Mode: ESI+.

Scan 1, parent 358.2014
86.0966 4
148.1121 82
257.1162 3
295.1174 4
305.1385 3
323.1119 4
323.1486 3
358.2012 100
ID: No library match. Formula: undetermined. Low-mass fragments fit 148.1121 C10H14N+. Elutes at 307 s.

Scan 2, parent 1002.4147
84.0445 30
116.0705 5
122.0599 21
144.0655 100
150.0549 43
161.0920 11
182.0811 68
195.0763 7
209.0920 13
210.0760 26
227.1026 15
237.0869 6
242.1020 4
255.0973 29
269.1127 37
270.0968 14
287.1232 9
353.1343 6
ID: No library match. Formula: undetermined. Low-mass fragments fit 161.0920 C6H13N2O3+, 144.0655 C6H10NO3+, 84.0445 C4H6NO+. Possible markers: 84.0445 (glutamate or glutamine fragment). Elutes at 307 s.

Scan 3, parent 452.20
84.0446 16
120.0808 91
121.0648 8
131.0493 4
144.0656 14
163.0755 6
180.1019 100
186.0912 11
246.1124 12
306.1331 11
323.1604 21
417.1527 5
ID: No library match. Formula: undetermined. Low-mass fragments fit 144.0656 C6H10NO3+, 120.0808 C8H10N+, 84.0446 C4H6NO+. Possible markers: 120.0808 (phenylalanine immonium), 84.0446 (glutamate or glutamine fragment). Elutes at 295 s.

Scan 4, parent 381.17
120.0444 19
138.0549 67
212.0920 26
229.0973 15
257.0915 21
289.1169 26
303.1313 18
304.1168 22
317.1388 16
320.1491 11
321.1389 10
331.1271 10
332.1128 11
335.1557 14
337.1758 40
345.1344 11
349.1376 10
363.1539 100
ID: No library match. Formula: undetermined. Elutes at 298 s.

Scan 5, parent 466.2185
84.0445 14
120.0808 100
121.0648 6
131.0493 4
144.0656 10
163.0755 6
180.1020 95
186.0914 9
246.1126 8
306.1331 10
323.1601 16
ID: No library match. Formula: undetermined. Low-mass fragments fit 144.0656 C6H10NO3+, 120.0808 C8H10N+, 84.0445 C4H6NO+. Possible markers: 120.0808 (phenylalanine immonium). Elutes at 308 s.

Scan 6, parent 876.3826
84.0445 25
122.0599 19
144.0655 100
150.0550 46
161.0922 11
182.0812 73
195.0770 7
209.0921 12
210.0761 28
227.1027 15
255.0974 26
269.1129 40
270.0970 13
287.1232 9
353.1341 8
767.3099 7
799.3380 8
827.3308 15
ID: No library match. Formula: undetermined. Low-mass fragments fit 161.0922 C6H13N2O3+, 144.0655 C6H10NO3+, 84.0445 C4H6NO+. Possible markers: 84.0445 (glutamate or glutamine fragment). Elutes at 295 s.

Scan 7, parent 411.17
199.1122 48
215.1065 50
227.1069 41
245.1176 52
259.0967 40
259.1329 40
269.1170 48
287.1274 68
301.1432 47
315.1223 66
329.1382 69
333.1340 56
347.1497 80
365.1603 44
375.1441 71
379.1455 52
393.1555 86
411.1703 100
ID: Reads as calcium adduct ion (CaC16H34NO6Cl+). This scan alone may not settle the call. Elutes at 311 s.

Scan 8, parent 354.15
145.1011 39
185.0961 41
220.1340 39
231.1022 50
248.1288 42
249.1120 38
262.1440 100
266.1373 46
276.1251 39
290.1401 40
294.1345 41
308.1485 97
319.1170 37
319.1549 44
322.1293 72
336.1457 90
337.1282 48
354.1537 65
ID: Reads as calcium adduct ion (CaC12H30N2O5S+). Elutes at 294 s.

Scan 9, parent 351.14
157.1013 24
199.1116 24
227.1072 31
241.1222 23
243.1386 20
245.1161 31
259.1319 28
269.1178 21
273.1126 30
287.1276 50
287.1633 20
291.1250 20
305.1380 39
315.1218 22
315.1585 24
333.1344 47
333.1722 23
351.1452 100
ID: Reads as calcium adduct ion (CaC18H28O2Cl+). Elutes at 308 s.

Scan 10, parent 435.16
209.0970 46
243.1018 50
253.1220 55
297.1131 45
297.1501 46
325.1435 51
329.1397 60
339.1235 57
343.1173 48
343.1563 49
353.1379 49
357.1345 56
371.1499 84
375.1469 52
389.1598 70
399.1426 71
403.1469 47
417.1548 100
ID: Reads as metal adduct ion. Elutes at 310 s.

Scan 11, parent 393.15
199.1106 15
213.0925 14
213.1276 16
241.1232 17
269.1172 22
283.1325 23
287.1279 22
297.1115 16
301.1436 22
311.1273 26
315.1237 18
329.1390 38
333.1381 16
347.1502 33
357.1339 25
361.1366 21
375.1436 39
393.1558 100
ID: Reads as calcium adduct ion (CaC15H31NO6S+). Elutes at 298 s.

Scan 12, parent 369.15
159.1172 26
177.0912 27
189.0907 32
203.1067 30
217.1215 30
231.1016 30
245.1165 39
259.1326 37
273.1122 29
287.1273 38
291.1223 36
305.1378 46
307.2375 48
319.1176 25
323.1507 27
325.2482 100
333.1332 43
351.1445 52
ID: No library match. Formula: undetermined. Low-mass fragments fit 159.1172 C12H15+. Elutes at 309 s.

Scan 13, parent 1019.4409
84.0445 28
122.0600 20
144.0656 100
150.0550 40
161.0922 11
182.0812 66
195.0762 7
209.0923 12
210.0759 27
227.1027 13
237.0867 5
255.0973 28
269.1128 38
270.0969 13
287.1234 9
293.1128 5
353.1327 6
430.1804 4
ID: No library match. Formula: undetermined. Low-mass fragments fit 161.0922 C6H13N2O3+, 144.0656 C6H10NO3+, 84.0445 C4H6NO+. Possible markers: 84.0445 (glutamate or glutamine fragment). Elutes at 305 s.

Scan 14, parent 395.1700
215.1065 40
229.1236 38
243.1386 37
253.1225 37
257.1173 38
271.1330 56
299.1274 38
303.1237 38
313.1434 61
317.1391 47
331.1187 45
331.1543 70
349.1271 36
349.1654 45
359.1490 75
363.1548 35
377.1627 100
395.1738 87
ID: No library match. Formula: undetermined. Elutes at 309 s.

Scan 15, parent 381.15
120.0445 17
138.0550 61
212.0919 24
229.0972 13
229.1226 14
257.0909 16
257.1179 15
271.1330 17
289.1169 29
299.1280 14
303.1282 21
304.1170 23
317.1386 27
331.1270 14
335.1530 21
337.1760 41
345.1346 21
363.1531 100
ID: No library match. Formula: undetermined. Elutes at 297 s.

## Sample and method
Source given for the study: environmental samples
Acquired on: Q Exactive
Run details: method: C18 reverse phase, positive ESI, Q Exactive; extract: PPL solid-phase extraction, methanol elution; latitude and longitude as deposited: 34.85 N, 121.58 W; material: seawater dissolved organic matter
Study: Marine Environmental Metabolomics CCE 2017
